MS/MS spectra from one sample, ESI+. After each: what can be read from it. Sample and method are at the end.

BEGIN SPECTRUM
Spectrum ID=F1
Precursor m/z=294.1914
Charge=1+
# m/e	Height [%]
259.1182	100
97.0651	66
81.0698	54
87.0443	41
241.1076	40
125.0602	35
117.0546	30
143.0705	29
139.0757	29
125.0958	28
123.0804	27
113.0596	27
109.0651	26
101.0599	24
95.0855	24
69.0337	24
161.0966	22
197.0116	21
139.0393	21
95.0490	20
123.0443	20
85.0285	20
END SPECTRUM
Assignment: Ion formula probably C13H28NO6+. Another ion of the same compound would help confirm this. (p = 0.58). It comes off at 0.8 min.
Peak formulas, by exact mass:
  69.0337: C4H5O+
  81.0698: C6H9+
  85.0285: C4H5O2+
  87.0443: C4H7O2+
  95.0490: C6H7O+
  95.0855: C7H11+
  97.0651: C6H9O+
  101.0599: C5H9O2+
  109.0651: C7H9O+
  113.0596: C6H9O2+
  117.0546: C5H9O3+
  123.0443: C7H7O2+
  125.0602: C7H9O2+
  139.0393: C7H7O3+
  139.0757: C8H11O2+
  143.0705: C7H11O3+
  161.0966: C11H13O+

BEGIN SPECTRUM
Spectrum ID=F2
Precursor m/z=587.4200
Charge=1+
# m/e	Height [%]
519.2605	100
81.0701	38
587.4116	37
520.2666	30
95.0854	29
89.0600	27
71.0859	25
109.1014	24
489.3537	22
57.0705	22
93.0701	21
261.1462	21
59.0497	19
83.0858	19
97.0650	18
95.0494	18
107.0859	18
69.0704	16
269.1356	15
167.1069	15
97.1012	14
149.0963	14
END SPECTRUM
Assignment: Fragments with one fitting formula: 109.1014 C8H13+, 107.0859 C8H11+, 97.1012 C7H13+, 95.0854 C7H11+, 93.0701 C7H9+, 89.0600 C4H9O2+, 83.0858 C6H11+, 81.0701 C6H9+, 71.0859 C5H11+, 69.0704 C5H9+, 59.0497 C3H7O+, 57.0705 C4H9+. Commonly read as 89.0600 (polyethylene glycol unit), though other structures fit. It comes off at 5.2 min.

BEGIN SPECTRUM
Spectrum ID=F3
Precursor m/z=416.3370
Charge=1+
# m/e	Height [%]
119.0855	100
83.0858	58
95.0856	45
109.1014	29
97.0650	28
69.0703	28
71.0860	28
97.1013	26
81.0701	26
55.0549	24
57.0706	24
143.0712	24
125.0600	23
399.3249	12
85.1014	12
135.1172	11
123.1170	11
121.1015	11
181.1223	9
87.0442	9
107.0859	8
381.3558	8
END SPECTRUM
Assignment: Ion formula probably C23H46NO5+. (p = 0.84). It comes off at 5.3 min.
Peak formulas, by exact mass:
  55.0549: C4H7+
  57.0706: C4H9+
  69.0703: C5H9+
  71.0860: C5H11+
  81.0701: C6H9+
  83.0858: C6H11+
  85.1014: C6H13+
  87.0442: C4H7O2+
  95.0856: C7H11+
  97.0650: C6H9O+
  97.1013: C7H13+
  107.0859: C8H11+
  109.1014: C8H13+
  119.0855: C9H11+
  123.1170: C9H15+
  125.0600: C7H9O2+
  135.1172: C10H15+
  143.0712: C7H11O3+
  181.1223: C11H17O2+

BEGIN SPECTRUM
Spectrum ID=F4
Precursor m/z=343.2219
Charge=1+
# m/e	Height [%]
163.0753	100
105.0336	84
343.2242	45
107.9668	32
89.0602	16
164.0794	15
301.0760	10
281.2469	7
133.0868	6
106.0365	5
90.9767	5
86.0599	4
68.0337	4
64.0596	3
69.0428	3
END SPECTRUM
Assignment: Fragments with one fitting formula: 133.0868 C6H13O3+, 89.0602 C4H9O2+. Commonly read as 89.0602 (polyethylene glycol unit), though other structures fit. It comes off at 7.4 min.

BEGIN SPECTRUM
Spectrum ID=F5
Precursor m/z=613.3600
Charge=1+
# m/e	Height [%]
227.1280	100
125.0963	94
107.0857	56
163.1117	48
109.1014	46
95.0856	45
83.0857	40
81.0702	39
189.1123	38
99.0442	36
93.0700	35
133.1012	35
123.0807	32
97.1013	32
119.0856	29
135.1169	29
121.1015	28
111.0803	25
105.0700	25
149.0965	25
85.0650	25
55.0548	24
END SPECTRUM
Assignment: Ion formula probably C32H53O11+. Another ion of the same compound would help confirm this. (p = 0.62). It comes off at 3.8 min.
Peak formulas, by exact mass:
  55.0548: C4H7+
  81.0702: C6H9+
  83.0857: C6H11+
  85.0650: C5H9O+
  93.0700: C7H9+
  95.0856: C7H11+
  97.1013: C7H13+
  99.0442: C5H7O2+
  105.0700: C8H9+
  107.0857: C8H11+
  109.1014: C8H13+
  111.0803: C7H11O+
  119.0856: C9H11+
  133.1012: C10H13+
  135.1169: C10H15+
  149.0965: C10H13O+
  163.1117: C11H15O+
  189.1123: C9H17O4+
  227.1280: C12H19O4+

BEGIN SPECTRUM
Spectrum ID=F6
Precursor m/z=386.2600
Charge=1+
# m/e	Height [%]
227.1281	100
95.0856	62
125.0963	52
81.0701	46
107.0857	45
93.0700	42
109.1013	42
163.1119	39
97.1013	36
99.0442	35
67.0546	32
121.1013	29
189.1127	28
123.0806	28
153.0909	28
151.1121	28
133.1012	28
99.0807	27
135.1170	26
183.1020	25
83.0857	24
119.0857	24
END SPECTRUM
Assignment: Fragments with one fitting formula: 135.1170 C10H15+, 133.1012 C10H13+, 119.0857 C9H11+, 109.1013 C8H13+, 107.0857 C8H11+, 97.1013 C7H13+, 95.0856 C7H11+, 93.0700 C7H9+, 83.0857 C6H11+, 81.0701 C6H9+, 67.0546 C5H7+. It comes off at 3.6 min.

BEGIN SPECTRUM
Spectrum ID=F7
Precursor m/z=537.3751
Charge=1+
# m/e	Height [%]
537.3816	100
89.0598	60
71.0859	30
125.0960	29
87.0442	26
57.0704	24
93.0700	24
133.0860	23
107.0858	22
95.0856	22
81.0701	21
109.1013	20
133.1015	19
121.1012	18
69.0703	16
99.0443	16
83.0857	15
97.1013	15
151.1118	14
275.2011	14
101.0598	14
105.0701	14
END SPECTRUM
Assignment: Ranked ion formulas (unconfirmed): C31H53O7+ (100% of fragment height). Fragments with one fitting formula: 133.1015 C10H13+, 109.1013 C8H13+, 107.0858 C8H11+, 105.0701 C8H9+, 97.1013 C7H13+, 95.0856 C7H11+, 93.0700 C7H9+, 89.0598 C4H9O2+, 87.0442 C4H7O2+, 83.0857 C6H11+, 81.0701 C6H9+, 71.0859 C5H11+, 69.0703 C5H9+, 57.0704 C4H9+. Commonly read as 89.0598 (polyethylene glycol unit), though other structures fit. It comes off at 4.8 min.

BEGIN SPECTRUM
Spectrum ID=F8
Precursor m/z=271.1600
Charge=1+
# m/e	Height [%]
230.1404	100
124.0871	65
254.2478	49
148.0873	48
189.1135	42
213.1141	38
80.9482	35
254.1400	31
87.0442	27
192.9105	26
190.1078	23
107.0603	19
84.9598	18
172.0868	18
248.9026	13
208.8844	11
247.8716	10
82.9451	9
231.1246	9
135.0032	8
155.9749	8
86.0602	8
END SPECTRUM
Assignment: Fragments with one fitting formula: 107.0603 C6H7N2+, 86.0602 C4H8NO+. It comes off at 7.7 min.

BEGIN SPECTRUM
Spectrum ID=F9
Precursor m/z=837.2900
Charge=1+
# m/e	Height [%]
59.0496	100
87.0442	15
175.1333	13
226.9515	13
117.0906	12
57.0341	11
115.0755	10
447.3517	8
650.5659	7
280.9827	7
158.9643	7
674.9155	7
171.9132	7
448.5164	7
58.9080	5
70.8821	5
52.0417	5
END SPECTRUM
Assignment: Fragments with one fitting formula: 87.0442 C4H7O2+, 59.0496 C3H7O+, 57.0341 C3H5O+. It comes off at 6.7 min.

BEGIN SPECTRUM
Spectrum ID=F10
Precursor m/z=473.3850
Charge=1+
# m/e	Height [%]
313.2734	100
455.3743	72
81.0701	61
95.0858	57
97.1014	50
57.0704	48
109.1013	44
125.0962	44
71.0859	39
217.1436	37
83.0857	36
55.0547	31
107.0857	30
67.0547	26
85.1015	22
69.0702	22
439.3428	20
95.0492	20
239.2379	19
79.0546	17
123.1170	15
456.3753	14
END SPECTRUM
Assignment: Ion formula probably C27H53O6+. It comes off at 5.3 min.
Peak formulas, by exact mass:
  55.0547: C4H7+
  57.0704: C4H9+
  67.0547: C5H7+
  69.0702: C5H9+
  71.0859: C5H11+
  79.0546: C6H7+
  81.0701: C6H9+
  83.0857: C6H11+
  85.1015: C6H13+
  95.0492: C6H7O+
  95.0858: C7H11+
  97.1014: C7H13+
  107.0857: C8H11+
  109.1013: C8H13+
  123.1170: C9H15+
  217.1436: C11H21O4+
  239.2379: C16H31O+
  313.2734: C19H37O3+
  439.3428: C26H47O5+ (loss of CH6O)
  455.3743: C27H51O5+ (loss of H2O)

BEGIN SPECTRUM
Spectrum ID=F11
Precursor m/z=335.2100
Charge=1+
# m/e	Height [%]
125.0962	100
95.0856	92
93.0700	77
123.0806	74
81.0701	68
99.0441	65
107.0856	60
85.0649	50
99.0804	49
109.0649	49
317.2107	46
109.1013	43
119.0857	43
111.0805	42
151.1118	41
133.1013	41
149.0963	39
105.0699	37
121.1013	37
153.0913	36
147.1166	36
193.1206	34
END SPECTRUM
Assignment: Fragments with one fitting formula: 147.1166 C11H15+, 133.1013 C10H13+, 119.0857 C9H11+, 109.1013 C8H13+, 107.0856 C8H11+, 105.0699 C8H9+, 95.0856 C7H11+, 93.0700 C7H9+, 81.0701 C6H9+. It comes off at 3.2 min.

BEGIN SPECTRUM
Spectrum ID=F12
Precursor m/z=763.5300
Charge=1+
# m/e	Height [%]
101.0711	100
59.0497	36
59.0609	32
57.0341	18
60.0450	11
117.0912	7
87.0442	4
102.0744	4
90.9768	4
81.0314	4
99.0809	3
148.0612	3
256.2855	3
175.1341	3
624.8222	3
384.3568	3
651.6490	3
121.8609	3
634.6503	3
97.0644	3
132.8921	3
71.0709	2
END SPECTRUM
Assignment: Fragments with one fitting formula: 101.0711 C4H9N2O+, 60.0450 C2H6NO+, 59.0609 C2H7N2+, 59.0497 C3H7O+, 57.0341 C3H5O+. It comes off at 6.9 min.

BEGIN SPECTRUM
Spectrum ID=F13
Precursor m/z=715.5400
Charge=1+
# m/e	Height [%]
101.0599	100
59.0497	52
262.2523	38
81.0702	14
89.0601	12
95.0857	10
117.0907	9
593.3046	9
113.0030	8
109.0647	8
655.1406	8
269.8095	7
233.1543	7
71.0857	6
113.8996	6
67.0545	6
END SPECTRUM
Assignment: Ranked ion formulas (unconfirmed): C39H76N2O7P+ (82% of fragment height). Fragments with one fitting formula: 95.0857 C7H11+, 89.0601 C4H9O2+, 81.0702 C6H9+, 71.0857 C5H11+, 67.0545 C5H7+, 59.0497 C3H7O+. It comes off at 5.7 min.

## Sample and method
Species: Homo sapiens
Mass spectrometer: Q Exactive
This injection: method: C18 reverse phase, positive ESI, Q Exactive; material: arm skin swab; extract: ethanol-water (9:1); time: day 2
Keywords: SEED, untargeted metabolomics, fecal
Repository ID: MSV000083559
